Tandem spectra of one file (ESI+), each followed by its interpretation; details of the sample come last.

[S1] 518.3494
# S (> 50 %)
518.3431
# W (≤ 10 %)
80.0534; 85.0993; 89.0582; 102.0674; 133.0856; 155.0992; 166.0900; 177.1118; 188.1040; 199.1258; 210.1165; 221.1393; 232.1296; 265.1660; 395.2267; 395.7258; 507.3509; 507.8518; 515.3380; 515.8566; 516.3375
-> Low-mass fragments fit 133.0856 C6H13O3+. Elutes at 7.5 min.

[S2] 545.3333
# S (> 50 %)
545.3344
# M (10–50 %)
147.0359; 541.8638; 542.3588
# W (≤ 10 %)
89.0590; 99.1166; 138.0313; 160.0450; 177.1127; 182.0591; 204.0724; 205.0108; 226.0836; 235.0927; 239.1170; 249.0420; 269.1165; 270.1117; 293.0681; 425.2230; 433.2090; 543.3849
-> Low-mass fragments fit 99.1166 C7H15+, 89.0590 C4H9O2+. Elutes at 7.5 min.

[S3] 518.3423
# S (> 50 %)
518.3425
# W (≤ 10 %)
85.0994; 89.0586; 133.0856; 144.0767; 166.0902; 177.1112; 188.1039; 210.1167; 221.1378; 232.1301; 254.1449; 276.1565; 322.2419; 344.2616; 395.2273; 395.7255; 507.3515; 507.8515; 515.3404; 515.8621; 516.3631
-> Low-mass fragments fit 144.0767 C5H10N3O2+, 133.0856 C6H13O3+. Elutes at 7.5 min.
